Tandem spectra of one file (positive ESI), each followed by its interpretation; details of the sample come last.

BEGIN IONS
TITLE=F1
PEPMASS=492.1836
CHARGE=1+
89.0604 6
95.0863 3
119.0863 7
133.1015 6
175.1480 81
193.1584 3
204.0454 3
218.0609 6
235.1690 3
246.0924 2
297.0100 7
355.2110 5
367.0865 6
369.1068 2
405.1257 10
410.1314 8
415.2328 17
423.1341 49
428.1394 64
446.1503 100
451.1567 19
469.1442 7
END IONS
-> Small ions: 133.1015 C10H13+, 119.0863 C9H11+, 89.0604 C4H9O2+. No formula scored well. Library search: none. Observed at 384 s.

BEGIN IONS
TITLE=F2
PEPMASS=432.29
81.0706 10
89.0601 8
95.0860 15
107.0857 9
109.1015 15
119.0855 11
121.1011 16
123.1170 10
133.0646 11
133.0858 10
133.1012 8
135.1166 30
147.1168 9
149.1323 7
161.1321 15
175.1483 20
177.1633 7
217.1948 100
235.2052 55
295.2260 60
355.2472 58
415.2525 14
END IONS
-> Small ions: 161.1321 C12H17+, 149.1323 C11H17+, 147.1168 C11H15+, 135.1166 C10H15+, 133.1012 C10H13+, 123.1170 C9H15+, 121.1011 C9H13+, 119.0855 C9H11+, 109.1015 C8H13+, 107.0857 C8H11+, 95.0860 C7H11+, 89.0601 C4H9O2+, 81.0706 C6H9+. No formula scored well. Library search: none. Observed at 385 s.

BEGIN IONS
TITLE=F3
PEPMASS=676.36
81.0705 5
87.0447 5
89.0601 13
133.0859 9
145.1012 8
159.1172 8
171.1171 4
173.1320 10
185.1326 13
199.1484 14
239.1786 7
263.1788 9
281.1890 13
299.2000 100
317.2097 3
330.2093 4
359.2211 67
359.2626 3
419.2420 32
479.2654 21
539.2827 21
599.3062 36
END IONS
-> Small ions: 173.1320 C13H17+, 159.1172 C12H15+, 145.1012 C11H13+, 133.0859 C6H13O3+, 89.0601 C4H9O2+. No formula scored well. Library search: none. Observed at 383 s.

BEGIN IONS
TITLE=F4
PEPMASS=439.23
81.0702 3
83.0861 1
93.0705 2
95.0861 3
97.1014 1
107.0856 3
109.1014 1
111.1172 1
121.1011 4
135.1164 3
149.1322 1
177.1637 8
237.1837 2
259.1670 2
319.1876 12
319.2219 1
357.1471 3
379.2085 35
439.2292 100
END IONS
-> Small ions: 135.1164 C10H15+, 121.1011 C9H13+, 107.0856 C8H11+, 95.0861 C7H11+, 81.0702 C6H9+. No formula scored well. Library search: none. Observed at 385 s.

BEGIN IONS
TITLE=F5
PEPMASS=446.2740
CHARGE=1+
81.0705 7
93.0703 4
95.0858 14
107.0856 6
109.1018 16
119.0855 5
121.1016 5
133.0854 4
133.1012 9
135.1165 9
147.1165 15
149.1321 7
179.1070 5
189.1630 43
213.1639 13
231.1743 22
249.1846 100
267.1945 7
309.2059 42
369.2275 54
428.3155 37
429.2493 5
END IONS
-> Small ions: 149.1321 C11H17+, 147.1165 C11H15+, 135.1165 C10H15+, 133.1012 C10H13+, 121.1016 C9H13+, 119.0855 C9H11+, 109.1018 C8H13+, 107.0856 C8H11+, 95.0858 C7H11+, 81.0705 C6H9+. No formula scored well. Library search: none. Observed at 385 s.

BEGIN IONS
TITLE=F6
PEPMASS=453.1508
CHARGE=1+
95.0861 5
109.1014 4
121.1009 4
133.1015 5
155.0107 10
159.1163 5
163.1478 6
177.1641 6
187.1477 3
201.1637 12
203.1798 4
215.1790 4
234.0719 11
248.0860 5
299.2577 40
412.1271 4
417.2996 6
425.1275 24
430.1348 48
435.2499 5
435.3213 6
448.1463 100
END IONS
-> Small ions: 163.1478 C12H19+, 159.1163 C12H15+, 95.0861 C7H11+. No formula scored well. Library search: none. Observed at 379 s.

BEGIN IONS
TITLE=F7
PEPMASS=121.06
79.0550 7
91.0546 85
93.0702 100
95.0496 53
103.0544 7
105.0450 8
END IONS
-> No formula scored well. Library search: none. Observed at 384 s.

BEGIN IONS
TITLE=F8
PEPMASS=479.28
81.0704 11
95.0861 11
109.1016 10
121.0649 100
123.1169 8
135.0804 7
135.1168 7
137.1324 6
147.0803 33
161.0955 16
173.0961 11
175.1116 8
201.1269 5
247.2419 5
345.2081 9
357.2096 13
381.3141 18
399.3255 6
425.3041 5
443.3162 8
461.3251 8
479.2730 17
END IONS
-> Small ions: 137.1324 C10H17+, 135.1168 C10H15+, 135.0804 C9H11O+, 123.1169 C9H15+, 121.0649 C8H9O+, 109.1016 C8H13+, 95.0861 C7H11+, 81.0704 C6H9+. No formula scored well. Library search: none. Observed at 386 s.

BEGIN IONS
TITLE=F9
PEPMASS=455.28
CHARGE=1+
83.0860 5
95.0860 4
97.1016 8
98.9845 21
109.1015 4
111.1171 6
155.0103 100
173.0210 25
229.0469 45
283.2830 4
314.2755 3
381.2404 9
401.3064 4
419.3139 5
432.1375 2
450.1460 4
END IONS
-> Small ions: 111.1171 C8H15+, 97.1016 C7H13+. No formula scored well. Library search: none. Observed at 384 s.

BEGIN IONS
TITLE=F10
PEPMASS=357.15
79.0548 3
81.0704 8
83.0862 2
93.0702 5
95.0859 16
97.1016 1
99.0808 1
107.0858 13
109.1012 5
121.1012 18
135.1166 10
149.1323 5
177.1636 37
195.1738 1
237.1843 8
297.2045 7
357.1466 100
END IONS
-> Small ions: 149.1323 C11H17+, 135.1166 C10H15+, 121.1012 C9H13+, 109.1012 C8H13+, 107.0858 C8H11+, 95.0859 C7H11+, 93.0702 C7H9+, 83.0862 C6H11+, 81.0704 C6H9+, 79.0548 C6H7+. No formula scored well. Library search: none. Observed at 385 s.

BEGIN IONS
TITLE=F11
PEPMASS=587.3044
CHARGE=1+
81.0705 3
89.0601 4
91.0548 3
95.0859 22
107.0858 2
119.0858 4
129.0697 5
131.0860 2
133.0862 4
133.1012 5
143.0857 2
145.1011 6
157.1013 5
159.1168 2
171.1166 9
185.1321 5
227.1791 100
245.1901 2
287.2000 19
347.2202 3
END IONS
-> Small ions: 171.1166 C13H15+, 157.1013 C12H13+, 145.1011 C11H13+, 129.0697 C10H9+, 95.0859 C7H11+. No formula scored well. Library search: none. Observed at 386 s.

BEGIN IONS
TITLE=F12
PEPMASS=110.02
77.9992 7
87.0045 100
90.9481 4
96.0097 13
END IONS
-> Reads as magnesium adduct ion (MgC2H4N3O+). (p = 0.92). Observed at 380 s.

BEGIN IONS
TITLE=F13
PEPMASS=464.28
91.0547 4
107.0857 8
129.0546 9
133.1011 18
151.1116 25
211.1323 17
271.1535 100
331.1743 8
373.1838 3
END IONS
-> Small ions: 133.1011 C10H13+, 129.0546 C6H9O3+, 107.0857 C8H11+. No formula scored well. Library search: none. Observed at 380 s.

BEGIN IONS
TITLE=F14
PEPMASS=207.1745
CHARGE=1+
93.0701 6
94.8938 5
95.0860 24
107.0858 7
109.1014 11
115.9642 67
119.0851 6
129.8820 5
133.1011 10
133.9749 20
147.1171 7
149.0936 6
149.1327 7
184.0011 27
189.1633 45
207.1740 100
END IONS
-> Small ions: 149.1327 C11H17+, 147.1171 C11H15+, 133.1011 C10H13+, 119.0851 C9H11+, 109.1014 C8H13+, 107.0858 C8H11+, 95.0860 C7H11+, 93.0701 C7H9+. No formula scored well. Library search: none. Observed at 379 s.

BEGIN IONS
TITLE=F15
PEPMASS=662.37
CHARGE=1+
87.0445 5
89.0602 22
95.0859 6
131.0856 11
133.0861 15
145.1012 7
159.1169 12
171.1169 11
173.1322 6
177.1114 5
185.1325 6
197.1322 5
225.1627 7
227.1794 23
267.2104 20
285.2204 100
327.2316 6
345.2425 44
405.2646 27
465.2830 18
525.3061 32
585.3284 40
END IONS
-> Small ions: 173.1322 C13H17+, 171.1169 C13H15+, 159.1169 C12H15+, 145.1012 C11H13+, 133.0861 C6H13O3+, 131.0856 C10H11+, 95.0859 C7H11+, 89.0602 C4H9O2+, 87.0445 C4H7O2+. Often a marker: 133.0861 (polyethylene glycol unit), 89.0602 (polyethylene glycol unit); isomers are possible. No formula scored well. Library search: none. Observed at 383 s.

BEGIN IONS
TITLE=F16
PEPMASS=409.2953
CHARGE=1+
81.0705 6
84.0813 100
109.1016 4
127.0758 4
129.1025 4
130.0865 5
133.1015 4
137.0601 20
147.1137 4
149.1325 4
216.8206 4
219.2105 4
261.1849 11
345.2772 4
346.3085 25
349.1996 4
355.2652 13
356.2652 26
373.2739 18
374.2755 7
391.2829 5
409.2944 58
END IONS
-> Small ions: 137.0601 C8H9O2+, 84.0813 C5H10N+, 81.0705 C6H9+. Often a marker: 84.0813 (lysine or pipecolate immonium); isomers are possible. No formula scored well. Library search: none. Observed at 377 s.

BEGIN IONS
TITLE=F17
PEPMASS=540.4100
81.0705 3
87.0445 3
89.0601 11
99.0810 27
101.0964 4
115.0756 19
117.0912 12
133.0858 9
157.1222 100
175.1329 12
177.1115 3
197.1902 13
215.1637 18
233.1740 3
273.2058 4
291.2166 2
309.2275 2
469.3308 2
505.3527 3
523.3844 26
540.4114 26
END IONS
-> Small ions: 157.1222 C9H17O2+, 133.0858 C6H13O3+, 117.0912 C6H13O2+, 115.0756 C6H11O2+, 99.0810 C6H11O+, 89.0601 C4H9O2+. No formula scored well. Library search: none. Observed at 383 s.

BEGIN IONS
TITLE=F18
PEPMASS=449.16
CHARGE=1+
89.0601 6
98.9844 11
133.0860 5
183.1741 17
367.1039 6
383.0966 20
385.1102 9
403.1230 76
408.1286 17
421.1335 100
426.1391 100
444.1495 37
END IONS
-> Small ions: 133.0860 C6H13O3+, 89.0601 C4H9O2+. No formula scored well. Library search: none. Observed at 386 s.

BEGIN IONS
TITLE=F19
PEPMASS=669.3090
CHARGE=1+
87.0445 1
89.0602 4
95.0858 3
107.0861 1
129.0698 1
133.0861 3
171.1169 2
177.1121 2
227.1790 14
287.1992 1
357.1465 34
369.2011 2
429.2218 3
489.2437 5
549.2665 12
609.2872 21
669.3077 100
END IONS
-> Small ions: 133.0861 C6H13O3+, 95.0858 C7H11+, 89.0602 C4H9O2+. No formula scored well. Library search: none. Observed at 387 s.

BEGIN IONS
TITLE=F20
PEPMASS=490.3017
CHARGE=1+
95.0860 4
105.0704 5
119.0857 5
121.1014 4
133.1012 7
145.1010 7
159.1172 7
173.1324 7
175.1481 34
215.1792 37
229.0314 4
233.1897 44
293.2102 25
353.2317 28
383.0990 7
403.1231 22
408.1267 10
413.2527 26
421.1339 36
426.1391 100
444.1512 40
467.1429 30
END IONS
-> Small ions: 173.1324 C13H17+, 159.1172 C12H15+, 145.1010 C11H13+, 133.1012 C10H13+, 105.0704 C8H9+. No formula scored well. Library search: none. Observed at 378 s.

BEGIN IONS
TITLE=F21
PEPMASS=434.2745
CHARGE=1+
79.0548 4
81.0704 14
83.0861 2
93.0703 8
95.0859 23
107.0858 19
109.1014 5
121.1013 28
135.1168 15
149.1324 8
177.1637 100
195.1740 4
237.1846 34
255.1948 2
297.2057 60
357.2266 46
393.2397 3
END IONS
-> Small ions: 149.1324 C11H17+, 135.1168 C10H15+, 121.1013 C9H13+, 109.1014 C8H13+, 107.0858 C8H11+, 95.0859 C7H11+, 93.0703 C7H9+, 81.0704 C6H9+. No formula scored well. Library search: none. Observed at 386 s.

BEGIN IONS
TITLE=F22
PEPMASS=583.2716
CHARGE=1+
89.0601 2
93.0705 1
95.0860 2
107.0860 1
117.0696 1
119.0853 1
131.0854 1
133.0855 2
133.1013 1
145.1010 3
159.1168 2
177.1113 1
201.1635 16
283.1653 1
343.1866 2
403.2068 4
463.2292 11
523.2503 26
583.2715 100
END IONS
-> Small ions: 159.1168 C12H15+, 145.1010 C11H13+, 131.0854 C10H11+, 95.0860 C7H11+, 93.0705 C7H9+, 89.0601 C4H9O2+. No formula scored well. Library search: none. Observed at 378 s.

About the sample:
Organism: Homo sapiens
Mass spectrometer: Q Exactive
Run details: material: feces; method: Q Exactive
Title: AMG SeedGrant
